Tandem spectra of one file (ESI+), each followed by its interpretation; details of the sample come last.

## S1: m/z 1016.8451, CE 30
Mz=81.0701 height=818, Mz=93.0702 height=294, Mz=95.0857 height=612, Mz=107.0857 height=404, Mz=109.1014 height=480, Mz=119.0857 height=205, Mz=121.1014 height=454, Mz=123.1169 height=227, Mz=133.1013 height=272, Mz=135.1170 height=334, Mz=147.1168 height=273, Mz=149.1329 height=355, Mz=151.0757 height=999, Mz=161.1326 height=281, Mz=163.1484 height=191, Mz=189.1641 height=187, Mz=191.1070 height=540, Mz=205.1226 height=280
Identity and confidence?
Fragments with one fitting formula: 163.1484 C12H19+, 161.1326 C12H17+, 151.0757 C9H11O2+, 149.1329 C11H17+, 147.1168 C11H15+, 135.1170 C10H15+, 133.1013 C10H13+, 123.1169 C9H15+, 121.1014 C9H13+, 119.0857 C9H11+, 109.1014 C8H13+, 107.0857 C8H11+, 95.0857 C7H11+, 93.0702 C7H9+, 81.0701 C6H9+. No confident formula. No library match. Observed at 576 s.

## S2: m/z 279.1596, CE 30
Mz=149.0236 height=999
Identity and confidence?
[M+H]+ of C16H22O4; a weak lead is Dibutyl phthalate, CCCCOC(=O)c1ccccc1C(=O)OCCCC or something close to it. Observed at 576 s.
Peak assignments: 149.0236 = C8H5O3+
Structure candidates for C16H22O4 [M+H]+, most likely first: Dibutyl phthalate, CCCCOC(=O)c1ccccc1C(=O)OCCCC 0.48; Diisobutyl phthalate, CC(C)COC(=O)c1ccccc1C(=O)OCC(C)C 0.08; Octyl hydrogen phthalate, CCCCCCCCOC(=O)c1ccccc1C(=O)O 0.05; MEHP, CCCCC(CC)COC(=O)c1ccccc1C(=O)O 0.04; not listed 0.35

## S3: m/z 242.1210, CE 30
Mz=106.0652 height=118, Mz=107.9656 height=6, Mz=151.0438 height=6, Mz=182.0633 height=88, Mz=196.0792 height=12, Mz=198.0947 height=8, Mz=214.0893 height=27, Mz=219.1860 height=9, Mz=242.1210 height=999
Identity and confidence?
Tentative composition C12H20NO2S+. This spectrum alone may not be enough to confirm it. Observed at 579 s.
Peak assignments: 106.0652 = C7H8N+; 182.0633 = C9H12NOS+; 196.0792 = C10H14NOS+; 198.0947 = C10H16NOS+; 214.0893 = C10H16NO2S+; 242.1210 = precursor

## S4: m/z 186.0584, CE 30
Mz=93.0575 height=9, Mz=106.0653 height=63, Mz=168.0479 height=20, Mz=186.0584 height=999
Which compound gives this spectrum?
Tentative composition C8H12NO2S+. This spectrum alone may not be enough to confirm it. Observed at 582 s.
Peak assignments: 93.0575 = C6H7N+•; 106.0653 = C7H8N+; 168.0479 = C8H10NOS+; 186.0584 = precursor

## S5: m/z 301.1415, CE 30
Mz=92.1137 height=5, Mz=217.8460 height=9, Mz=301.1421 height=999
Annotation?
The ion is C16H22NaO4+. This scan alone may not settle the call. Observed at 583 s.

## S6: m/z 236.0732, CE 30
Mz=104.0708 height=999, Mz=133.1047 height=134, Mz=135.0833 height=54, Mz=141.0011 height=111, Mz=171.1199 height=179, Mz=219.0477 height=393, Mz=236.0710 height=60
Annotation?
Mass differences fit NH3 to 219.0477. Fragments with one fitting formula: 104.0708 C4H10NO2+. No confident formula. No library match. The spectrum may be mixed. Observed at 584 s.

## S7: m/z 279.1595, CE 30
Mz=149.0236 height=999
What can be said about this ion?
[M+H]+ of C16H22O4; a weak lead is Dibutyl phthalate, CCCCOC(=O)c1ccccc1C(=O)OCCCC or something close to it. Observed at 584 s.
Peak assignments: 149.0236 = C8H5O3+
Structure candidates for C16H22O4 [M+H]+, most likely first: Dibutyl phthalate, CCCCOC(=O)c1ccccc1C(=O)OCCCC 0.48; Diisobutyl phthalate, CC(C)COC(=O)c1ccccc1C(=O)OCC(C)C 0.07; Octyl hydrogen phthalate, CCCCCCCCOC(=O)c1ccccc1C(=O)O 0.05; MEHP, CCCCC(CC)COC(=O)c1ccccc1C(=O)O 0.04; not listed 0.36

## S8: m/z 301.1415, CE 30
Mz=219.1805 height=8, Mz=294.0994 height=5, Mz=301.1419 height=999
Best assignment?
Tentative composition C16H22NaO4+. This scan alone may not settle the call. Observed at 588 s.

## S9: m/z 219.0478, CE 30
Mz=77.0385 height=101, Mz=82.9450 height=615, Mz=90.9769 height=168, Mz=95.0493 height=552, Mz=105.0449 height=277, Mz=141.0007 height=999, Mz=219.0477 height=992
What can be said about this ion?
Likely Diphenylsulfone, O=S(=O)(c1ccccc1)c1ccccc1 or a close isomer (C12H10O2S, [M+H]+). Observed at 589 s.
Peak assignments: 77.0385 = C6H5+; 95.0493 = C6H7O+; 141.0007 = C6H5O2S+; 219.0477 = precursor
Structure candidates for C12H10O2S [M+H]+, most likely first: Diphenylsulfone, O=S(=O)(c1ccccc1)c1ccccc1 0.45; not listed 0.55

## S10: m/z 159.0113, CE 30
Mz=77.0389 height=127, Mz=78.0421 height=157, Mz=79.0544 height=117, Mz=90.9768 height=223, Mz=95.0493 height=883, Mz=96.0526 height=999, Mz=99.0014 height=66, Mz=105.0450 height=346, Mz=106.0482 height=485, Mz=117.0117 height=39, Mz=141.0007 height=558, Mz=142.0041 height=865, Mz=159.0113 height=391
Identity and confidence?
The ion is C6H7O3S+. Much of the strong signal is not assigned to this ion. Observed at 589 s.

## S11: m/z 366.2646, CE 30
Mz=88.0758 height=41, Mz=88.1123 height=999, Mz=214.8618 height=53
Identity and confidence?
Tentative composition C21H36NO4+. Observed at 589 s.
Peak assignments: 88.0758 = C4H10NO+; 88.1123 = C5H14N+

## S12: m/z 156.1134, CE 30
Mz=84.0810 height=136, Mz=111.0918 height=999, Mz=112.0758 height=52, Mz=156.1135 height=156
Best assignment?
Likely formula C7H13N3O ([M+H]+, ion C7H14N3O+). Observed at 591 s.
Peak assignments: 84.0810 = C5H10N+; 111.0918 = C6H11N2+; 112.0758 = C6H10NO+; 156.1135 = precursor

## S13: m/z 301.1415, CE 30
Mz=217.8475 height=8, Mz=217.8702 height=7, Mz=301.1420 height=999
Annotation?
The ion is C16H22NaO4+. This scan alone may not settle the call. Observed at 593 s.

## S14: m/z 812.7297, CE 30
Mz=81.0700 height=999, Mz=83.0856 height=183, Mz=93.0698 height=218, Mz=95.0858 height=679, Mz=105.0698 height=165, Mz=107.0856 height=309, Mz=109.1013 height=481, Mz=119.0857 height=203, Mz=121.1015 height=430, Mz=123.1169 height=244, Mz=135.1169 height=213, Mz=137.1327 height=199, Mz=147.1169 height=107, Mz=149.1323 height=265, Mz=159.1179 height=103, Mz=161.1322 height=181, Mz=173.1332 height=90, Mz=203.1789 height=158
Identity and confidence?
Tentative composition C56H94NO2+. Observed at 594 s.
Peak assignments: 81.0700 = C6H9+; 83.0856 = C6H11+; 93.0698 = C7H9+; 95.0858 = C7H11+; 105.0698 = C8H9+; 107.0856 = C8H11+; 109.1013 = C8H13+; 119.0857 = C9H11+; 121.1015 = C9H13+; 123.1169 = C9H15+; 135.1169 = C10H15+; 137.1327 = C10H17+; 147.1169 = C11H15+; 149.1323 = C11H17+; 159.1179 = C12H15+; 161.1322 = C12H17+; 173.1332 = C13H17+; 203.1789 = C15H23+

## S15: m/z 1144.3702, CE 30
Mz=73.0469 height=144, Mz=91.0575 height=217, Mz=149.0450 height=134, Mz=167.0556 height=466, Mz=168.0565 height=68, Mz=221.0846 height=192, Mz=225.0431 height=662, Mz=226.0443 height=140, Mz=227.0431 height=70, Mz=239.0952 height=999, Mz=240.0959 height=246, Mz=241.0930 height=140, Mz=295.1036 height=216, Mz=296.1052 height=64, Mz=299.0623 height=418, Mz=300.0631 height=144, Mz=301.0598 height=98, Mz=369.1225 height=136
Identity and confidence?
Likely siloxane background ion. Observed at 595 s.

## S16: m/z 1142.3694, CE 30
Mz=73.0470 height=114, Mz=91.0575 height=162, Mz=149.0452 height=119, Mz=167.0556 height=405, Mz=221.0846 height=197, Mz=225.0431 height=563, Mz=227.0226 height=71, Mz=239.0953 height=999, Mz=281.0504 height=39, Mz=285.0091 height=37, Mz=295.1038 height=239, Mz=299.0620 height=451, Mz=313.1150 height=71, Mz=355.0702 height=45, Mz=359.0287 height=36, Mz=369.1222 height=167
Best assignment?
Likely siloxane background ion. Observed at 595 s.

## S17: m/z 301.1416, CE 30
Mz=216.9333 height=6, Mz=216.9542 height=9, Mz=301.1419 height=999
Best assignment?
The ion is C16H22NaO4+. This scan alone may not settle the call. Observed at 596 s.

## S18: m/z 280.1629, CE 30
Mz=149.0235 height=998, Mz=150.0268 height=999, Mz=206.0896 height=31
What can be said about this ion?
The ion is C16H23O4+. What was isolated is the M+1 isotope of that ion. Observed at 597 s.

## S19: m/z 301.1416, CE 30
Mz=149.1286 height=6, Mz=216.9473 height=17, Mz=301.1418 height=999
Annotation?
The ion is C16H22NaO4+. This scan alone may not settle the call. Observed at 598 s.

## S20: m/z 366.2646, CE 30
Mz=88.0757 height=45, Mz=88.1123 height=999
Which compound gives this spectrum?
Tentative composition C21H36NO4+. Observed at 602 s.
Peak assignments: 88.0757 = C4H10NO+; 88.1123 = C5H14N+

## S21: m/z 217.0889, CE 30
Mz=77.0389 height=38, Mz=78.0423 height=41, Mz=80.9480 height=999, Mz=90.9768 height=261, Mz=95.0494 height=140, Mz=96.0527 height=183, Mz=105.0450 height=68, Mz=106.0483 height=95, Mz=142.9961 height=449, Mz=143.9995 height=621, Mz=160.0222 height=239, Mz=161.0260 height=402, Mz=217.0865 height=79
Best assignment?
Mass differences fit C4H8 to 161.0260. Fragments with one fitting formula: 95.0494 C6H7O+. No confident formula. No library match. Observed at 603 s.

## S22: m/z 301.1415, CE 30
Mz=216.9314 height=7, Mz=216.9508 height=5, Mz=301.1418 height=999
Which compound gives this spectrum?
The ion is C16H22NaO4+. This scan alone may not settle the call. Observed at 604 s.

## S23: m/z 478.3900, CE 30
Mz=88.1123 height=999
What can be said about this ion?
Tentative composition C29H52NO4+. Class: Steroids and steroid derivatives. Observed at 605 s.
Peak assignments: 88.1123 = C5H14N+

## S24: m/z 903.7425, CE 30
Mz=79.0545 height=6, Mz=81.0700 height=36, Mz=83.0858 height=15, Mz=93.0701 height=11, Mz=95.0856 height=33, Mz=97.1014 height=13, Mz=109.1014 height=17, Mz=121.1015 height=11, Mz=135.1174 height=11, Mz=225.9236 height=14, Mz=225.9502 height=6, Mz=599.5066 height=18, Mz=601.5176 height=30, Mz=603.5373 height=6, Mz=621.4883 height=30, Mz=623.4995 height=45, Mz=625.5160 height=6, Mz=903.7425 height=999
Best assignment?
The ion is C57H100NaO6+. Observed at 605 s.
Peak assignments: 79.0545 = C6H7+; 81.0700 = C6H9+; 83.0858 = C6H11+; 93.0701 = C7H9+; 95.0856 = C7H11+; 97.1014 = C7H13+; 109.1014 = C8H13+; 121.1015 = C9H13+; 135.1174 = C10H15+; 601.5176 = C37H70NaO4+; 603.5373 = C39H71O4+; 621.4883 = C41H65O4+; 625.5160 = C39H70NaO4+; 903.7425 = precursor

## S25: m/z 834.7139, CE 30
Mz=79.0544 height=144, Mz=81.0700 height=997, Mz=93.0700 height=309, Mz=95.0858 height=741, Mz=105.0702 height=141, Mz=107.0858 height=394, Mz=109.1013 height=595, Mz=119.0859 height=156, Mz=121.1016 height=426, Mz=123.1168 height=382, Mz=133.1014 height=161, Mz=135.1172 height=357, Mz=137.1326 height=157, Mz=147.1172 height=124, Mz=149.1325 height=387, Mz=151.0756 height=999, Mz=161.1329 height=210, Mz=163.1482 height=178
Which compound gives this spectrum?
Fragments with one fitting formula: 163.1482 C12H19+, 161.1329 C12H17+, 151.0756 C9H11O2+, 149.1325 C11H17+, 147.1172 C11H15+, 137.1326 C10H17+, 135.1172 C10H15+, 133.1014 C10H13+, 123.1168 C9H15+, 121.1016 C9H13+, 119.0859 C9H11+, 109.1013 C8H13+, 107.0858 C8H11+, 105.0702 C8H9+, 95.0858 C7H11+, 93.0700 C7H9+, 81.0700 C6H9+, 79.0544 C6H7+. No confident formula. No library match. Observed at 605 s.

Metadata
Organism: Arabidopsis thaliana
Instrument: Thermo Q Exactive HF hybrid Orbitrap
Method: lipidomics, CSH C18, positive mode
Material: plant tissue
Data set: Arabidopsis Nit1 knockout metabolomics
Repository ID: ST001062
